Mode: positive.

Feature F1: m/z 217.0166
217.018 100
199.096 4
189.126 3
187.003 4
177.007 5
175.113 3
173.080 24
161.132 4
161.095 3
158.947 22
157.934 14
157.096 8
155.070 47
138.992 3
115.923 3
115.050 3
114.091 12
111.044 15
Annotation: Fragments with one fitting formula: 111.044 C6H7O2+. RT 76.0 min.

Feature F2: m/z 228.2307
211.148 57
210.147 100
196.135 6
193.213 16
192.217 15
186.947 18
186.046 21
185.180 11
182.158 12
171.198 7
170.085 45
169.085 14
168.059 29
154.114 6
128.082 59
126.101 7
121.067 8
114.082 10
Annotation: Tentative composition C14H30NO+. This scan alone may not settle the call. Some main peaks are unassigned, so the spectrum may be mixed. RT 76.0 min.

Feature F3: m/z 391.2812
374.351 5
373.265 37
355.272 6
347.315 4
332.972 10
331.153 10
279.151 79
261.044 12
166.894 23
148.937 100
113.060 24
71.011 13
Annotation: Tentative composition C24H39O4+. Some main peaks are unassigned, so the spectrum may be mixed. RT 76.1 min.

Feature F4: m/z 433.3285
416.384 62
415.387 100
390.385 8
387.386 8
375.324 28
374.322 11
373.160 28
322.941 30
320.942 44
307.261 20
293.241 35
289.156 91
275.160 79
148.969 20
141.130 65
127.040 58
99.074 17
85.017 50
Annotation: Tentative composition C27H45O4+. Some main peaks are unassigned, so the spectrum may be mixed. RT 76.2 min.

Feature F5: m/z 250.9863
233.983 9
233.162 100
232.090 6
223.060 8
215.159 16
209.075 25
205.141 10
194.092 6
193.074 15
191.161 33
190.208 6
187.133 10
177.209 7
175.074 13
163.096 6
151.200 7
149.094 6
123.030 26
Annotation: Reads as inorganic or metal-containing ion. This scan alone may not settle the call. RT 76.3 min.

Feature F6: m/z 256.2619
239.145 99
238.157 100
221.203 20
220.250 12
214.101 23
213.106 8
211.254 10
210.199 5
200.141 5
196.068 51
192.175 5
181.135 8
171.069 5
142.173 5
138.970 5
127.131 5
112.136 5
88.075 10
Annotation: Tentative composition C16H34NO+. Some main peaks are unassigned, so the spectrum may be mixed. RT 76.4 min.

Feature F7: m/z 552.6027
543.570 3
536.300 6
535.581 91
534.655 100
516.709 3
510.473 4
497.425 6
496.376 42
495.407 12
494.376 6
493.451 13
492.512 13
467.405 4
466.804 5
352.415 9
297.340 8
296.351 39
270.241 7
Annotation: Tentative composition C37H78NO+. This scan alone may not settle the call. RT 76.5 min.

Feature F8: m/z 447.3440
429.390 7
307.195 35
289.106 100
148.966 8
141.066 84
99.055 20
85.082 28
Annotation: Tentative composition C28H47O4+. This scan alone may not settle the call. Some main peaks are unassigned, so the spectrum may be mixed. RT 76.6 min.

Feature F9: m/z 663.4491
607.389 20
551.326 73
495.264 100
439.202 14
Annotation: Tentatively Tris(2,4-di-tert-butylphenyl)phosphate, CC(C)(C)c1ccc(OP(=O)(Oc2ccc(C(C)(C)C)cc2C(C)(C)C)Oc2ccc(C(C)(C)C)cc2C(C)(C)C)c(C(C)(C)C)c1 (C42H63O4P, [M+H]+). RT 76.6 min.
Peak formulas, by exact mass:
  607.389 = C38H56O4P+ loss of C4H8
  551.326 = C34H48O4P+
  495.264 = C30H40O4P+
  439.202 = C26H32O4P+
Structure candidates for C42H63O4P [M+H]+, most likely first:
  0.54 Tris(2,4-di-tert-butylphenyl)phosphate, CC(C)(C)c1ccc(OP(=O)(Oc2ccc(C(C)(C)C)cc2C(C)(C)C)Oc2ccc(C(C)(C)C)cc2C(C)(C)C)c(C(C)(C)C)c1
  0.04 tris(3,5-ditert-butylphenyl) phosphate, CC(C)(C)c1cc(OP(=O)(Oc2cc(C(C)(C)C)cc(C(C)(C)C)c2)Oc2cc(C(C)(C)C)cc(C(C)(C)C)c2)cc(C(C)(C)C)c1
  0.42 none of these

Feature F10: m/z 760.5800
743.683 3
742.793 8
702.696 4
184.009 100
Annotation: Composition C42H83NO8P+; not identified further. This scan alone may not settle the call. RT 76.7 min.

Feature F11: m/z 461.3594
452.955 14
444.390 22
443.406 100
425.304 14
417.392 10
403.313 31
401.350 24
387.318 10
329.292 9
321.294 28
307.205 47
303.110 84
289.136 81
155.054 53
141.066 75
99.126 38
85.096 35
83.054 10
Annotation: Tentative composition C29H49O4+. This scan alone may not settle the call. Some main peaks are unassigned, so the spectrum may be mixed. RT 76.7 min.

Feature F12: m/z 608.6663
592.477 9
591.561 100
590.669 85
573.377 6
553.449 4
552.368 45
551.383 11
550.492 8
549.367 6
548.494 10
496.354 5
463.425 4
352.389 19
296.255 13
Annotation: Reads as inorganic or metal-containing ion. This scan alone may not settle the call. RT 76.7 min.

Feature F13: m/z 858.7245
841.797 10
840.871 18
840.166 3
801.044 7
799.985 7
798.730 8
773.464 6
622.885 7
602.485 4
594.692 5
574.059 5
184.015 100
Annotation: A weak lead: PC O-42:1, C50H100NO7P, [M+H]+. This ion alone may not settle the call. RT 76.7 min.
Peak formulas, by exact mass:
  184.015 = C7H7NO3P+

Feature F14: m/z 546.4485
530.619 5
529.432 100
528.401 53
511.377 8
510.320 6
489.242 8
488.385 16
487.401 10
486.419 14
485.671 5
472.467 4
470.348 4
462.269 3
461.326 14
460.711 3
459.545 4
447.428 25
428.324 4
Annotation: Tentative composition C34H60NO4+. Some main peaks are unassigned, so the spectrum may be mixed. RT 76.8 min.

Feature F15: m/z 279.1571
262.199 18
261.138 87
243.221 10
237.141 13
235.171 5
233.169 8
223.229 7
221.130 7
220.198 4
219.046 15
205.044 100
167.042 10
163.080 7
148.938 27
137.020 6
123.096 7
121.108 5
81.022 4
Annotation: Composition C16H23O4+; not identified further. This scan alone may not settle the call. Some main peaks are unassigned, so the spectrum may be mixed. RT 76.8 min.

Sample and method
Organism or sample type: Homo sapiens
Acquired on: LTQ Orbitrap Velos
Sample metadata: material: Calu-3 2B4 cells; treatment: MERS-CoV delta16 mutant infection; method: lipidomics, positive mode; time: 24 hours
Title: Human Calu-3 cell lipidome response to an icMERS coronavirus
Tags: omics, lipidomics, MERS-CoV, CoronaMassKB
